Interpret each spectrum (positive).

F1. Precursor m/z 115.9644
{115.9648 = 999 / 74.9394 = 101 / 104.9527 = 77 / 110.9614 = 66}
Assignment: Likely inorganic or metal-containing ion. A better scan would help confirm this. Eluted at 12.4 min.

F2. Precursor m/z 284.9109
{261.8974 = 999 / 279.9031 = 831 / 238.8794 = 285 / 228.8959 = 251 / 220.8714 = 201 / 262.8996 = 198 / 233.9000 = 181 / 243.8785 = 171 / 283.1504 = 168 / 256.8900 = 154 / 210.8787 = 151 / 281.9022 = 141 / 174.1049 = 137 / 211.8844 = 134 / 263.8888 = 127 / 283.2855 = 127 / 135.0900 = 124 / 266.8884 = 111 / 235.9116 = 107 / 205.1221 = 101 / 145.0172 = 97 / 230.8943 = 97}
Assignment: Likely inorganic or metal-containing ion. A better scan would help confirm this. Eluted at 12.4 min.

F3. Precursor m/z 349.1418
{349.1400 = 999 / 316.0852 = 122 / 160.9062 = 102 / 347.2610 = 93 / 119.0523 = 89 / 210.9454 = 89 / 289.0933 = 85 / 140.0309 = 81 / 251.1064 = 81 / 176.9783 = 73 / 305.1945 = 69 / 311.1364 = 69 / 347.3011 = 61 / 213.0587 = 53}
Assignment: Tentative composition C20H22NaO4+. Another ion of the same compound would help confirm this. Eluted at 12.4 min.

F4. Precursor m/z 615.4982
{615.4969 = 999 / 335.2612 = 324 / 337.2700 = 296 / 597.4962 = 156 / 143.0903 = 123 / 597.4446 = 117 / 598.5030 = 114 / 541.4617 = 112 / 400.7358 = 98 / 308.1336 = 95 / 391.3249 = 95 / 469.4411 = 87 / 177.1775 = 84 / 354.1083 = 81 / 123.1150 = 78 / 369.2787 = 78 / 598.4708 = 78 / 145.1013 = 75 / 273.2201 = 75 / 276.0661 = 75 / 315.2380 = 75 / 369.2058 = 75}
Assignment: Tentative composition C39H67O5+. Eluted at 12.5 min.

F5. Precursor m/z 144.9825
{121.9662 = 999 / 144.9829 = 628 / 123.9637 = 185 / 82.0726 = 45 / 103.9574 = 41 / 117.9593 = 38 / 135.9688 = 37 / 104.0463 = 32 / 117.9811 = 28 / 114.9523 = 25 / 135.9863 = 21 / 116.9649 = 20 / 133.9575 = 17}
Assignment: Likely inorganic or metal-containing ion. Eluted at 12.6 min.

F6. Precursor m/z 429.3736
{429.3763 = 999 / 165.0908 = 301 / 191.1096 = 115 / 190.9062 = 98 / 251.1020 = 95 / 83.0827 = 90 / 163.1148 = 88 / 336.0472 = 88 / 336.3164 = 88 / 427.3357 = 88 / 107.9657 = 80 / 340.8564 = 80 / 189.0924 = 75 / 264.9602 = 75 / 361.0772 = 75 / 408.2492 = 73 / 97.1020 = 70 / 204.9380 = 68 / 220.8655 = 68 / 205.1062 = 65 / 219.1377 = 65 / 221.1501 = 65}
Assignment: Tentative composition C29H49O2+. Eluted at 12.8 min.

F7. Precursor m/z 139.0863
{139.0871 = 999 = C7H11N2O+ precursor / 116.9725 = 763 / 121.0756 = 526 = C7H9N2+ (H2O lost) / 97.0766 = 322 = C5H9N2+ (C2H2O lost)}
Assignment: C7H11N2O+; most likely C7H10N2O as [M+H]+. No structure assigned. Eluted at 12.9 min.

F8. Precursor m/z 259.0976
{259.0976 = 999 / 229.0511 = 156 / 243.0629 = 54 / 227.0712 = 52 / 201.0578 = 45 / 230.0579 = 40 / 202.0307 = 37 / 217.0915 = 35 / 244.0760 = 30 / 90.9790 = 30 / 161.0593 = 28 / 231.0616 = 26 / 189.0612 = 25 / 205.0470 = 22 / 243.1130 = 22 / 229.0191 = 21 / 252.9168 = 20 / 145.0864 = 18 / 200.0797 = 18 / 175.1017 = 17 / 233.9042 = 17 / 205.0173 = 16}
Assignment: C15H15O4+; most likely C15H14O4 as [M+H]+. No structure assigned. Eluted at 12.9 min.

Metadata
Organism: Citrus sinensis
MS platform: maXis 4G
Preparation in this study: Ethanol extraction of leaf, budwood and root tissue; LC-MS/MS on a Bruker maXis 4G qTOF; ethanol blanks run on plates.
Extract: ethanol
Disease rating: 3
Genotype: rootstock Swingle
Material: Roots
Setting: orchard grove
Strain: Hamlin scion
Title: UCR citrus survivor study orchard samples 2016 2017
